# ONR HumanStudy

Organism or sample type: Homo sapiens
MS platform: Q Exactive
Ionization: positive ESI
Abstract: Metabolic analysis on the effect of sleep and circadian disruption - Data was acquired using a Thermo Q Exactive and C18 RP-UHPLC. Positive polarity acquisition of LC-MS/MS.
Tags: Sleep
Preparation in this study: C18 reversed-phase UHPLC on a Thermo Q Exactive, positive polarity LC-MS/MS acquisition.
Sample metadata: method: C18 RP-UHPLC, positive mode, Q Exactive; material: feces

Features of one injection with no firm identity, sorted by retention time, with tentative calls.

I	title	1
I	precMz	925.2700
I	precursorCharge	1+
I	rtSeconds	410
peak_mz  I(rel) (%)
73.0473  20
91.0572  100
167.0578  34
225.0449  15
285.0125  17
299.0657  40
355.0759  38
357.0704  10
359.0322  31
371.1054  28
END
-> Likely siloxane background ion.

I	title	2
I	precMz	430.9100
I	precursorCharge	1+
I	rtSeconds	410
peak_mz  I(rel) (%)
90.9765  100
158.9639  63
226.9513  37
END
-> Likely inorganic or metal-containing ion.

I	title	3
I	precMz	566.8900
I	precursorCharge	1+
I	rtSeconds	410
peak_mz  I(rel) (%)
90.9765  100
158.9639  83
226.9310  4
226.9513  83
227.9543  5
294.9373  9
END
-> Likely inorganic or metal-containing ion.

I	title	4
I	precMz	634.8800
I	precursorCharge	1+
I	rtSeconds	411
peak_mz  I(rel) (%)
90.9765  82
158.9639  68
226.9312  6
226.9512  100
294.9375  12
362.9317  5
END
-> Likely inorganic or metal-containing ion.

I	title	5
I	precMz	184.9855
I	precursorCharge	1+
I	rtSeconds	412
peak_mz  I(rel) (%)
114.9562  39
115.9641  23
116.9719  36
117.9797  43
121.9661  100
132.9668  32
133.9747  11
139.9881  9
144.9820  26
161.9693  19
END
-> Likely inorganic or metal-containing ion.

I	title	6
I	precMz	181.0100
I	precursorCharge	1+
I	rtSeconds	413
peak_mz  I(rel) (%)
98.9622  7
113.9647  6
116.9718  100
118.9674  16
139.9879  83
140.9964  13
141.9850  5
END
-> Likely inorganic or metal-containing ion. A better scan would help confirm this.

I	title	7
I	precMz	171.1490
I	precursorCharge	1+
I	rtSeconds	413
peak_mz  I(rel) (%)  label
72.0445  51  C3H6NO+ (loss of C6H13N)
83.0854  11  C6H11+ (loss of C3H8N2O)
89.0708  85  C3H9N2O+ (loss of C6H10)
90.9774  6
171.1490  100  precursor
END
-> Likely formula C9H18N2O ([M+H]+, ion C9H19N2O+).
Structure candidates for C9H18N2O [M+H]+, most likely first: 0.28 3-Cyclohexyl-1,1-dimethylurea, CN(C)C(=O)NC1CCCCC1 | 0.72 something else

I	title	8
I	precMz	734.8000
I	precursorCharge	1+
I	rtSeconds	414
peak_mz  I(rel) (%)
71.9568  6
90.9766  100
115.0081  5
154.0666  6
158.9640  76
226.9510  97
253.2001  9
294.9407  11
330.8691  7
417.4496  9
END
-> Probably not a sample metabolite as such: salt cluster ion, C8H4O10Cl2F12Na6K+.

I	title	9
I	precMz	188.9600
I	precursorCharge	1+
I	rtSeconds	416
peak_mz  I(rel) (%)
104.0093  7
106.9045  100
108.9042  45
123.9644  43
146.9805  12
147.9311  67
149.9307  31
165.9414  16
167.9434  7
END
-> Likely inorganic or metal-containing ion.

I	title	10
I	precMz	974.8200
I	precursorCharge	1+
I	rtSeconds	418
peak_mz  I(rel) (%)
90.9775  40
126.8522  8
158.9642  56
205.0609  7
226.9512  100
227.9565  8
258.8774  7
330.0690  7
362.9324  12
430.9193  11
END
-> Probably not a sample metabolite as such: salt cluster ion, C14H10O24F6Na13+.

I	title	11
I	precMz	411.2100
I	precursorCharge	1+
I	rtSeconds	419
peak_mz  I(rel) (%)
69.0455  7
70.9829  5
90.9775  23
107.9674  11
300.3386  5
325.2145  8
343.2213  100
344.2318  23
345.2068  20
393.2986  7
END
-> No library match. Ranked ion formulas (unconfirmed): C19H28N6NaO3+ (59% of fragment height). By mass alone: 69.0455 C3H5N2+.

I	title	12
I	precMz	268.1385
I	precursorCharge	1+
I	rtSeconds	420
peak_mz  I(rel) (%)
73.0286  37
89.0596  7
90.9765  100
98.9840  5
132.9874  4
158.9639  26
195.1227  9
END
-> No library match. No formula scored well. By mass alone: 89.0596 C4H9O2+, 73.0286 C3H5O2+.

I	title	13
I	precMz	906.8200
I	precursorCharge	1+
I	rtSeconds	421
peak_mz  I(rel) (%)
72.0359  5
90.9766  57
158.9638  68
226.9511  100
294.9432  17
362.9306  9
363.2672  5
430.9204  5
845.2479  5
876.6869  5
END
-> Probably not a sample metabolite as such: salt cluster ion, C13H9O22F6Na12+. A better scan would help confirm this.

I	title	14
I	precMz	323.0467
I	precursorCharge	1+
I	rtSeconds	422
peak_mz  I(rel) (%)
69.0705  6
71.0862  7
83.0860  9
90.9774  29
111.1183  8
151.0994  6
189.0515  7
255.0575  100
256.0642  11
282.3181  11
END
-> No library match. No formula scored well. By mass alone: 83.0860 C6H11+, 71.0862 C5H11+, 69.0705 C5H9+.

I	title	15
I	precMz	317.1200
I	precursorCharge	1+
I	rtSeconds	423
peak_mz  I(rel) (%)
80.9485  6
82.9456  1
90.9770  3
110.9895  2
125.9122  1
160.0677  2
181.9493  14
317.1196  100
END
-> Tentative composition C12H22NaO8+. Another ion of the same compound would help confirm this.
